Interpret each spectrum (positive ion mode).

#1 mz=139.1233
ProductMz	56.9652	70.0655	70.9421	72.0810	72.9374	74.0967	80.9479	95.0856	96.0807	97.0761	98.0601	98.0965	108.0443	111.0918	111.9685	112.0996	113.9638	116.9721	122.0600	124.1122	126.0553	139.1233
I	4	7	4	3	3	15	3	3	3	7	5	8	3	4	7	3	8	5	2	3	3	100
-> Ion formula probably C8H15N2+. This spectrum alone may not be enough to confirm it. Retention time: 3.1 min.

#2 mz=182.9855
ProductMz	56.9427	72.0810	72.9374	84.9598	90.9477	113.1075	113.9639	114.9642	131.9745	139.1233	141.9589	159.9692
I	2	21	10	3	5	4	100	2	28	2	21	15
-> Likely inorganic or metal-containing ion. Confidence 0.80. Retention time: 3.1 min.

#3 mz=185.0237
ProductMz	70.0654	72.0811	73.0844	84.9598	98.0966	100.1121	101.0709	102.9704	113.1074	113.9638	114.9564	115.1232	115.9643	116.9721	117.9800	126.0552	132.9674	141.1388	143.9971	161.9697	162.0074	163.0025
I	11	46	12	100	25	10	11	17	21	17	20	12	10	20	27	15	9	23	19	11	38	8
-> Likely inorganic or metal-containing ion. This scan alone may not settle the call. Confidence 0.78. Retention time: 3.2 min.

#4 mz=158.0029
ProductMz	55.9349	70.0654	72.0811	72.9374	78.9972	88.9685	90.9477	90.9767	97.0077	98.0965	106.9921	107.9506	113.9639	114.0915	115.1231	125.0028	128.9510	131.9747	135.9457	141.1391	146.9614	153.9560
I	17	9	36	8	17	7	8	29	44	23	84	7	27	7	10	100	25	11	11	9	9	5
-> No confident formula. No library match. Retention time: 3.2 min.

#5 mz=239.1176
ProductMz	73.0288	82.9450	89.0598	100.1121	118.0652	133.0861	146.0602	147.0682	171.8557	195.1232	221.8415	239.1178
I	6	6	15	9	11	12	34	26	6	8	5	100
ion	-	-	-	-	C8H8N+	-	C9H8NO+ (loss of C6H7N)	C9H9NO+•	-	-	-	C15H15N2O+ (precursor)
-> Ion C15H15N2O+, likely [M+H]+ of C15H14N2O; structure open. This scan alone may not settle the call. Confidence 0.72. Retention time: 3.2 min.

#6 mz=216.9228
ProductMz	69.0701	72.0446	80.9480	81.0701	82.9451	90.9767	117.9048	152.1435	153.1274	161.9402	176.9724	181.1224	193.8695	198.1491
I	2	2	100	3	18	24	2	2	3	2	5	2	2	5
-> Likely salt cluster ion: C2O2ClF3Na3+. Confidence 0.97. Retention time: 3.2 min.

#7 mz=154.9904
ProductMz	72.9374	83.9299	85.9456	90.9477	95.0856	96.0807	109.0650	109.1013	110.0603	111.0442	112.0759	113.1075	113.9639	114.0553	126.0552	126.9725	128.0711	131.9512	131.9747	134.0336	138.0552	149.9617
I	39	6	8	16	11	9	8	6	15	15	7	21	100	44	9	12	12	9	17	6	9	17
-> Likely iron adduct ion: FeC4H7N2O+. This scan alone may not settle the call. Confidence 0.95. Retention time: 3.2 min.

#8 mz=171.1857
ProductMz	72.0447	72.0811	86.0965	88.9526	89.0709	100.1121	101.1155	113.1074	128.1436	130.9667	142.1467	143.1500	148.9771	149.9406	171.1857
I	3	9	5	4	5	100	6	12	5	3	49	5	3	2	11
ion	-	C4H10N+ (loss of C6H13N)	C5H12N+ (loss of C5H11N)	-	-	C6H14N+ (loss of C4H9N)	-	C6H13N2+ (loss of C4H10)	C8H18N+ (loss of C2H5N)	-	-	-	-	-	C10H23N2+ (precursor)
-> Ion C10H23N2+, likely [M+H]+ of C10H22N2; structure open. Confidence 0.89. Retention time: 3.3 min.
Possible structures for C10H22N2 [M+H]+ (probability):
N,N,N',N'-tetraethylethene-1,2-diamine, CCN(C=CN(CC)CC)CC, p=0.17
not listed, p=0.83

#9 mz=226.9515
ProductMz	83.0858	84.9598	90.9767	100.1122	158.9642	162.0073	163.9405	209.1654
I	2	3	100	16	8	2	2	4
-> Likely inorganic or metal-containing ion. Confidence 0.80. Retention time: 3.3 min.

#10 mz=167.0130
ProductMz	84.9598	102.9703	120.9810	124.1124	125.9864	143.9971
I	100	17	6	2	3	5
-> Likely inorganic or metal-containing ion. Confidence 0.80. Retention time: 3.4 min.

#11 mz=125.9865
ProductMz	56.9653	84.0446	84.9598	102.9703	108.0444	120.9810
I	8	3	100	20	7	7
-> Likely calcium adduct ion: CaC3H4NO2+. Confidence 0.65. Retention time: 3.4 min.

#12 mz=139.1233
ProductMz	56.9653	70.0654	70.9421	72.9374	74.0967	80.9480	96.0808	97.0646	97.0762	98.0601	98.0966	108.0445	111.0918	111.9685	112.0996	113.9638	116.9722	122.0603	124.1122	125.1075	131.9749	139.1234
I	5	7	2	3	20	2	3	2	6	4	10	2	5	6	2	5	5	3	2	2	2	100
ion	-	C4H8N+ (loss of C4H7N)	-	-	C4H12N+ (loss of C4H3N)	-	C6H10N+ (loss of C2H5N)	-	C5H9N2+ (loss of C3H6)	-	C6H12N+ (loss of C2H3N)	-	C6H11N2+ (loss of C2H4)	-	-	-	-	-	-	C7H13N2+ (loss of CH2)	-	C8H15N2+ (precursor)
-> Ion formula probably C8H15N2+. This scan alone may not settle the call. Confidence 0.87. Retention time: 3.4 min.

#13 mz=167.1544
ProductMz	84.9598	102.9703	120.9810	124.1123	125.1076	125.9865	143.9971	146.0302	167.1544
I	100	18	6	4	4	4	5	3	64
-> Ion formula probably C10H19N2+. This spectrum alone may not be enough to confirm it. Much of the strong signal is not assigned to this ion. Retention time: 3.6 min.

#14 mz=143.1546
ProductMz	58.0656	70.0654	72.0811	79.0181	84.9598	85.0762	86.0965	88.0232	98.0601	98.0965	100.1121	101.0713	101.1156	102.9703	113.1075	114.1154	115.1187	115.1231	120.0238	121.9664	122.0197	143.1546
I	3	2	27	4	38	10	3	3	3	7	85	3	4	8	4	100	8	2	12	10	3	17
ion	-	-	C4H10N+ (loss of C4H9N)	-	-	C4H9N2+ (loss of C4H10)	-	-	-	C6H12N+ (loss of C2H7N)	C6H14N+ (loss of C2H5N)	-	-	-	C6H13N2+ (loss of C2H6)	-	-	-	-	-	-	C8H19N2+ (precursor)
-> Ion C8H19N2+, likely [M+H]+ of C8H18N2; structure open. Confidence 0.74. Retention time: 3.7 min.

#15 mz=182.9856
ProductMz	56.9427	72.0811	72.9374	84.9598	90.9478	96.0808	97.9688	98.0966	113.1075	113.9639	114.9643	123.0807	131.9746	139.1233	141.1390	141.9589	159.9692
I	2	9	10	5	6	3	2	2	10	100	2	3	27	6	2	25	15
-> Likely inorganic or metal-containing ion. Confidence 0.80. Retention time: 3.7 min.

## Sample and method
Instrument: Q Exactive
This injection: run type: blank
Study: Mono-Colonized GF Reporter Mice
